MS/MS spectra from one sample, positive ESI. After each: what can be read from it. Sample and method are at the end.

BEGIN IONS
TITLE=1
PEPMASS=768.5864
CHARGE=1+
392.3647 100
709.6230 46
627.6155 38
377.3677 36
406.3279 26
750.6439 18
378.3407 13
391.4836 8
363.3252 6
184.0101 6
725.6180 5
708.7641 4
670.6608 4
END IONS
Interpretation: A weak lead: PC 36:2, C44H84NO8P, [M+H-H2O]+. tR 3659 s.

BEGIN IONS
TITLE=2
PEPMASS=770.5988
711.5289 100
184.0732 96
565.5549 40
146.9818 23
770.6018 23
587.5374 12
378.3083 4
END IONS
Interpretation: Tentative composition C42H86NNaO7P+. Likely class: Glycerophospholipids. (p = 0.81). tR 3659 s.
Assigned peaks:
770.6018 = precursor
711.5289 = C39H77NaO7P+ (loss of C3H9N)
565.5549 = C37H73O3+
146.9818 = C2H5NaO4P+

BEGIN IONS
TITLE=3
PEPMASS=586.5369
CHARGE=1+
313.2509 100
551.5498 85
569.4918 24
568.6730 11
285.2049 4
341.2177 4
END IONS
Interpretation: Tentative composition C35H72NO5+. A better scan would help confirm this. Much of the strong signal is not assigned to this ion. tR 3663 s.

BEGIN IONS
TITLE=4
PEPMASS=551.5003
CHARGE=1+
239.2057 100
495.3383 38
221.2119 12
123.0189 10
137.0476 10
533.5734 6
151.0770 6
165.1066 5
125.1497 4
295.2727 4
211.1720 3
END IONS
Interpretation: Tentative composition C35H67O4+. A better scan would help confirm this. tR 3664 s.

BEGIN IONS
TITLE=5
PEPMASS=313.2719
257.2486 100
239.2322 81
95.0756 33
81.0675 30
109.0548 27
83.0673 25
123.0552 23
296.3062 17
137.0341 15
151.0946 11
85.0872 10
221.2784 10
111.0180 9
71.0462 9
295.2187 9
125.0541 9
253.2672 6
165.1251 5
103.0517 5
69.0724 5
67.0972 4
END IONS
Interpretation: Tentative composition C19H37O3+. A better scan would help confirm this. Much of the strong signal is not assigned to this ion. tR 3668 s.

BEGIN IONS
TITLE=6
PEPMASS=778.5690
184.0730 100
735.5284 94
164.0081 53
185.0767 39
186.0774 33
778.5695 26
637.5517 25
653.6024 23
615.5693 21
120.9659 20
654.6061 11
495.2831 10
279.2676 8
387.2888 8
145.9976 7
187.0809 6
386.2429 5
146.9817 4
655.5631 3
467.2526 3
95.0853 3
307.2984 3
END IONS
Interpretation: Tentative composition C43H82NNaO7P+. (p = 0.70). tR 3670 s.
Assigned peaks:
778.5695 = precursor
735.5284 = C41H77NaO7P+ (loss of C2H5N)
637.5517 = C41H74NaO3+ (loss of C2H8NO4P)
495.2831 = C25H45NaO6P+
387.2888 = C25H39O3+
386.2429 = C18H38NNaO4P+
279.2676 = C19H35O+
164.0081 = C2H8NNaO4P+
145.9976 = C2H6NNaO3P+

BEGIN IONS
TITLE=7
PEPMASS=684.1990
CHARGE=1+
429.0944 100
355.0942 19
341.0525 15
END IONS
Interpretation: Reads as siloxane background ion. A better scan would help confirm this. (p = 0.93). tR 3672 s.

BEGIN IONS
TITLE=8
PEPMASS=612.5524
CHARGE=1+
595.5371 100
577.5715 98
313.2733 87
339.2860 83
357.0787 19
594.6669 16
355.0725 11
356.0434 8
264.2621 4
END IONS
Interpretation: The ion is C37H74NO5+. Much of the strong signal is not assigned to this ion. tR 3673 s.

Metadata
Species: Homo sapiens
Acquired on: LTQ Orbitrap Velos
Run details: method: lipidomics, positive mode; material: Calu-3 2B4 cells; time: 12 hours; treatment: MERS-CoV expressing RFP infection
Study: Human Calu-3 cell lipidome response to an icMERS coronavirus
